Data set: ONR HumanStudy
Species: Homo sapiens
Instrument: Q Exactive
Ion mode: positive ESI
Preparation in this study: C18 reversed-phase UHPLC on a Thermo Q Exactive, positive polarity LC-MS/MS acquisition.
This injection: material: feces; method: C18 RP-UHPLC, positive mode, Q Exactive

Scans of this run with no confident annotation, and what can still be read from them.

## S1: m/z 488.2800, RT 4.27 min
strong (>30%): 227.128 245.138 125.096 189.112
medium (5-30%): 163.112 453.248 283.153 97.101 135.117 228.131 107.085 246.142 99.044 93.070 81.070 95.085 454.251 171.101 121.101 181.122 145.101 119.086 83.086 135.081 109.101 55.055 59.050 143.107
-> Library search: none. No formula scored well. Fragments with one fitting formula: 145.101 C11H13+, 135.117 C10H15+, 121.101 C9H13+, 119.086 C9H11+, 109.101 C8H13+, 107.085 C8H11+, 97.101 C7H13+, 95.085 C7H11+, 93.070 C7H9+, 83.086 C6H11+, 81.070 C6H9+, 59.050 C3H7O+, 55.055 C4H7+.

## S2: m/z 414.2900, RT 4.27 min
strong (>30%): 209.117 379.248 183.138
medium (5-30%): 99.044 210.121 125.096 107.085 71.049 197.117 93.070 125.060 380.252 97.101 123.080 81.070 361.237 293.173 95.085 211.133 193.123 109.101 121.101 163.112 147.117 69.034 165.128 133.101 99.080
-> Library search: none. No formula scored well. Fragments with one fitting formula: 147.117 C11H15+, 133.101 C10H13+, 121.101 C9H13+, 109.101 C8H13+, 107.085 C8H11+, 97.101 C7H13+, 95.085 C7H11+, 93.070 C7H9+, 81.070 C6H9+.

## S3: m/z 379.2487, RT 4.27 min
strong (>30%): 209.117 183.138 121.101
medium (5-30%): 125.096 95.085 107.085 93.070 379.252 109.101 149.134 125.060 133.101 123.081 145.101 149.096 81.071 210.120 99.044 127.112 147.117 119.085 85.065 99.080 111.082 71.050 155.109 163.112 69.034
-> Ion C22H35O5+, likely [M+H]+ of C22H34O5; structure open. Confidence 0.83.
Peaks:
- 379.252 C22H35O5+ (precursor)
- 209.117 C12H17O3+
- 183.138 C11H19O2+
- 163.112 C11H15O+
- 149.096 C10H13O+
- 147.117 C11H15+
- 145.101 C11H13+
- 133.101 C10H13+
- 127.112 C8H15O+
- 125.060 C7H9O2+
- 121.101 C9H13+
- 119.085 C9H11+
- 111.082 C7H11O+
- 109.101 C8H13+
- 107.085 C8H11+
- 99.080 C6H11O+
- 99.044 C5H7O2+
- 95.085 C7H11+
- 93.070 C7H9+
- 85.065 C5H9O+
- 81.071 C6H9+
- 71.050 C4H7O+
- 69.034 C4H5O+

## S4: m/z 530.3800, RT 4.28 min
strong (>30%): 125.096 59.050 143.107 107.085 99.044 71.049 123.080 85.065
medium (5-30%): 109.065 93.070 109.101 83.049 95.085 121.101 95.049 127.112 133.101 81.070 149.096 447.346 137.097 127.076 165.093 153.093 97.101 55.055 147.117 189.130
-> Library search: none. Tentative formulas, best first: C27H52N3O7+, score 0.09. Fragments with one fitting formula: 147.117 C11H15+, 133.101 C10H13+, 121.101 C9H13+, 109.101 C8H13+, 107.085 C8H11+, 97.101 C7H13+, 95.085 C7H11+, 93.070 C7H9+, 81.070 C6H9+, 59.050 C3H7O+, 55.055 C4H7+.

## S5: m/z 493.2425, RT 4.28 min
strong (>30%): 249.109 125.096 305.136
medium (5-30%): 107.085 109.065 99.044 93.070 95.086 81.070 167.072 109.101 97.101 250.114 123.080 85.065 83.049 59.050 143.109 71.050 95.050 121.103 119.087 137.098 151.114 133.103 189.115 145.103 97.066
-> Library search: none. No formula scored well. Fragments with one fitting formula: 109.101 C8H13+, 107.085 C8H11+, 97.101 C7H13+, 97.066 C6H9O+, 95.086 C7H11+, 95.050 C6H7O+, 93.070 C7H9+, 81.070 C6H9+, 71.050 C4H7O+, 59.050 C3H7O+.

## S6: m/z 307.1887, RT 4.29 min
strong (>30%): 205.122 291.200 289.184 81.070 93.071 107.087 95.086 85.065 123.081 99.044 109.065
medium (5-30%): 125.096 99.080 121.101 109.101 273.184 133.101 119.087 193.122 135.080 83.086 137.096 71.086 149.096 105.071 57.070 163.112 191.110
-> A weak lead: FA 18:5;O2, C18H26O4, [M+H]+. Confidence 0.50.
Peaks:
- 205.122 C13H17O2+
- 193.122 C12H17O2+
- 163.112 C11H15O+
- 149.096 C10H13O+
- 137.096 C9H13O+
- 135.080 C9H11O+
- 133.101 C10H13+
- 121.101 C9H13+
- 109.101 C8H13+
- 109.065 C7H9O+
- 107.087 C8H11+
- 105.071 C8H9+
- 99.080 C6H11O+
- 99.044 C5H7O2+
- 95.086 C7H11+
- 93.071 C7H9+
- 85.065 C5H9O+
- 83.086 C6H11+
- 81.070 C6H9+
- 71.086 C5H11+
- 57.070 C4H9+

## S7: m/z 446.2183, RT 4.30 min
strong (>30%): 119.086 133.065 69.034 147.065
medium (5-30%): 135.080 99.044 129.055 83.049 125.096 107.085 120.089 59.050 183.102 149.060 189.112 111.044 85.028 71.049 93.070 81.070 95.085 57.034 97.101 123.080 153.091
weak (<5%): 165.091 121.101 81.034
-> Ion formula probably C24H32NO7+. This ion alone may not settle the call. Confidence 0.78.
Peaks:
- 189.112 C9H17O4+
- 183.102 C10H15O3+
- 165.091 C10H13O2+
- 153.091 C9H13O2+
- 149.060 C9H9O2+
- 147.065 C6H11O4+
- 135.080 C9H11O+
- 133.065 C9H9O+
- 129.055 C6H9O3+
- 121.101 C9H13+
- 119.086 C9H11+
- 111.044 C6H7O2+
- 107.085 C8H11+
- 99.044 C5H7O2+
- 97.101 C7H13+
- 95.085 C7H11+
- 93.070 C7H9+
- 85.028 C4H5O2+
- 83.049 C5H7O+
- 81.070 C6H9+
- 81.034 C5H5O+
- 71.049 C4H7O+
- 69.034 C4H5O+
- 59.050 C3H7O+
- 57.034 C3H5O+

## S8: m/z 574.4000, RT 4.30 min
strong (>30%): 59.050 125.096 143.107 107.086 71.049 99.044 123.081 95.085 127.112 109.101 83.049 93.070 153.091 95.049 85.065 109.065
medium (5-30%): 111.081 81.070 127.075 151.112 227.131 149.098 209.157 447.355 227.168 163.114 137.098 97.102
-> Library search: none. Tentative formulas, best first: C34H57NO4P+, score 0.12. Fragments with one fitting formula: 109.101 C8H13+, 107.086 C8H11+, 97.102 C7H13+, 95.085 C7H11+, 93.070 C7H9+, 81.070 C6H9+, 59.050 C3H7O+.

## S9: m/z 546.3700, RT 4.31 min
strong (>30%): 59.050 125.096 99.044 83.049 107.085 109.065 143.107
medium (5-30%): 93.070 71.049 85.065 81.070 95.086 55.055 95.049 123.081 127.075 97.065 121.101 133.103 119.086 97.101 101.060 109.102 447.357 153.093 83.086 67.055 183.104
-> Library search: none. No formula scored well. Fragments with one fitting formula: 121.101 C9H13+, 119.086 C9H11+, 109.102 C8H13+, 107.085 C8H11+, 97.101 C7H13+, 95.086 C7H11+, 93.070 C7H9+, 83.086 C6H11+, 81.070 C6H9+, 67.055 C5H7+, 59.050 C3H7O+, 55.055 C4H7+.

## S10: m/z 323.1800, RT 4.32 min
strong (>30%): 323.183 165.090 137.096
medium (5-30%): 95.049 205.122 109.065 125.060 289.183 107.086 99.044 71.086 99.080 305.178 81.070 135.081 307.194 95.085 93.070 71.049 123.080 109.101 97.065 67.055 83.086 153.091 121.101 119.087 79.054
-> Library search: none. No formula scored well. Fragments with one fitting formula: 121.101 C9H13+, 109.101 C8H13+, 107.086 C8H11+, 95.085 C7H11+, 93.070 C7H9+, 83.086 C6H11+, 81.070 C6H9+, 79.054 C6H7+, 71.086 C5H11+, 67.055 C5H7+.

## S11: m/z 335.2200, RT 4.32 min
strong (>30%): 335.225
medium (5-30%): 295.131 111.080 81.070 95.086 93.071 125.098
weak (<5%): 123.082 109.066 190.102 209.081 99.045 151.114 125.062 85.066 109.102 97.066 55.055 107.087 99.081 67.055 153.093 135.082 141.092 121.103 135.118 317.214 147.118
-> Ion C20H31O4+, likely [M+H]+ of C20H30O4; structure open. A better scan would help confirm this. Confidence 0.77.
Peaks:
- 335.225 C20H31O4+ (precursor)
- 317.214 C20H29O3+ (H2O lost)
- 209.081 C11H13O4+
- 147.118 C11H15+
- 111.080 C7H11O+
- 109.102 C8H13+
- 109.066 C7H9O+
- 107.087 C8H11+
- 99.081 C6H11O+
- 99.045 C5H7O2+
- 97.066 C6H9O+
- 95.086 C7H11+
- 93.071 C7H9+
- 85.066 C5H9O+
- 81.070 C6H9+
- 67.055 C5H7+
- 55.055 C4H7+

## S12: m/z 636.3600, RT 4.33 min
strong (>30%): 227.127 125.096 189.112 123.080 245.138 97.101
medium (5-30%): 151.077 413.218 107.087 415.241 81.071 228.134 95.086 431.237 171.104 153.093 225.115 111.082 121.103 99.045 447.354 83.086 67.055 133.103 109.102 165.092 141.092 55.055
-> Ion formula probably C30H54NO13+.
Peaks:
- 413.218 C21H33O8+
- 245.138 C12H21O5+
- 227.127 C12H19O4+
- 189.112 C9H17O4+
- 109.102 C8H13+
- 107.087 C8H11+
- 99.045 C5H7O2+
- 97.101 C7H13+
- 95.086 C7H11+
- 83.086 C6H11+
- 81.071 C6H9+
- 67.055 C5H7+
- 55.055 C4H7+

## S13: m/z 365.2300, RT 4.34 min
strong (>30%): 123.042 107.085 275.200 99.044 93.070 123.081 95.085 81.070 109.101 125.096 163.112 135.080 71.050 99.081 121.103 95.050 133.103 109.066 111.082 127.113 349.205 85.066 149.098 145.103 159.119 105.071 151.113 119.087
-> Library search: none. No formula scored well. Fragments with one fitting formula: 111.082 C7H11O+, 109.101 C8H13+, 109.066 C7H9O+, 107.085 C8H11+, 105.071 C8H9+, 99.081 C6H11O+, 95.085 C7H11+, 95.050 C6H7O+, 93.070 C7H9+, 85.066 C5H9O+, 81.070 C6H9+, 71.050 C4H7O+.

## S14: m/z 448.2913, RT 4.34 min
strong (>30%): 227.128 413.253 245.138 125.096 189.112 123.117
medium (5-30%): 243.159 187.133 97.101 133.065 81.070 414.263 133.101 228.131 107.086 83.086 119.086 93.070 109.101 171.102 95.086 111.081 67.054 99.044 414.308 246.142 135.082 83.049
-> Ion formula probably C22H42NO8+.
Peaks:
- 413.253 C22H37O7+ (H2O + NH3 lost)
- 245.138 C12H21O5+
- 243.159 C13H23O4+
- 227.128 C12H19O4+
- 189.112 C9H17O4+
- 187.133 C10H19O3+
- 171.102 C9H15O3+
- 133.101 C10H13+
- 133.065 C9H9O+
- 123.117 C9H15+
- 119.086 C9H11+
- 111.081 C7H11O+
- 109.101 C8H13+
- 107.086 C8H11+
- 99.044 C5H7O2+
- 97.101 C7H13+
- 95.086 C7H11+
- 93.070 C7H9+
- 83.086 C6H11+
- 83.049 C5H7O+
- 81.070 C6H9+
- 67.054 C5H7+

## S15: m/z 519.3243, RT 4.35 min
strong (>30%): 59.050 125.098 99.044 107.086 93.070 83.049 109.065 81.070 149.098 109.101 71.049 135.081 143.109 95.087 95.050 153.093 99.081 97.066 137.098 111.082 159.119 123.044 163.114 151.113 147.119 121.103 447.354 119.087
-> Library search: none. No formula scored well. Fragments with one fitting formula: 109.101 C8H13+, 107.086 C8H11+, 99.081 C6H11O+, 97.066 C6H9O+, 95.087 C7H11+, 95.050 C6H7O+, 93.070 C7H9+, 81.070 C6H9+, 59.050 C3H7O+.

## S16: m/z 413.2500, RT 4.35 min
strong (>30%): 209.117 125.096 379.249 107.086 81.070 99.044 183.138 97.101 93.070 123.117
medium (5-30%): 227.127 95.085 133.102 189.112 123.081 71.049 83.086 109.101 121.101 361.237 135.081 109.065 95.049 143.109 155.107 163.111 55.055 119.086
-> Ion formula probably C22H37O7+. This ion alone may not settle the call. Confidence 0.79.
Peaks:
- 227.127 C12H19O4+
- 209.117 C12H17O3+
- 189.112 C9H17O4+
- 183.138 C11H19O2+
- 163.111 C11H15O+
- 155.107 C9H15O2+
- 135.081 C9H11O+
- 133.102 C10H13+
- 123.117 C9H15+
- 121.101 C9H13+
- 119.086 C9H11+
- 109.101 C8H13+
- 109.065 C7H9O+
- 107.086 C8H11+
- 99.044 C5H7O2+
- 97.101 C7H13+
- 95.085 C7H11+
- 95.049 C6H7O+
- 93.070 C7H9+
- 83.086 C6H11+
- 81.070 C6H9+
- 71.049 C4H7O+
- 55.055 C4H7+

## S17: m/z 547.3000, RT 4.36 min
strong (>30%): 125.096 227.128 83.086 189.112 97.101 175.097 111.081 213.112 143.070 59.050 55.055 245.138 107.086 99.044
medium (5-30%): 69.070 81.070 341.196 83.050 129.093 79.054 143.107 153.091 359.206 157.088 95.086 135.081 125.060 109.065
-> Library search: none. No formula scored well. Fragments with one fitting formula: 107.086 C8H11+, 97.101 C7H13+, 95.086 C7H11+, 83.086 C6H11+, 83.050 C5H7O+, 81.070 C6H9+, 79.054 C6H7+, 69.070 C5H9+, 59.050 C3H7O+, 55.055 C4H7+.

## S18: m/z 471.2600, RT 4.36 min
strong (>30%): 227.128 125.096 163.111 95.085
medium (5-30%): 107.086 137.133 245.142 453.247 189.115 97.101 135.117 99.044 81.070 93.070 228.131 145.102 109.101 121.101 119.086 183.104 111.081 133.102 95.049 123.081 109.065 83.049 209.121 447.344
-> Ion C24H39O9+, likely [M+H]+ of C24H38O9; structure open. Confidence 0.82.
Peaks:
- 453.247 C24H37O8+ (H2O lost)
- 227.128 C12H19O4+
- 163.111 C11H15O+
- 145.102 C11H13+
- 137.133 C10H17+
- 135.117 C10H15+
- 133.102 C10H13+
- 121.101 C9H13+
- 119.086 C9H11+
- 111.081 C7H11O+
- 109.101 C8H13+
- 109.065 C7H9O+
- 107.086 C8H11+
- 99.044 C5H7O2+
- 97.101 C7H13+
- 95.085 C7H11+
- 95.049 C6H7O+
- 93.070 C7H9+
- 83.049 C5H7O+
- 81.070 C6H9+

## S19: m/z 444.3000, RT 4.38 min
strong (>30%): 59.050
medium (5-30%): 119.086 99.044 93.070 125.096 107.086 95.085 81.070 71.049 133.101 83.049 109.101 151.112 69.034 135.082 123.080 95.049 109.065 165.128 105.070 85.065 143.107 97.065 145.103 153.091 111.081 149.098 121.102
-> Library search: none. No formula scored well. Fragments with one fitting formula: 133.101 C10H13+, 121.102 C9H13+, 119.086 C9H11+, 109.101 C8H13+, 107.086 C8H11+, 105.070 C8H9+, 95.085 C7H11+, 93.070 C7H9+, 81.070 C6H9+, 59.050 C3H7O+.
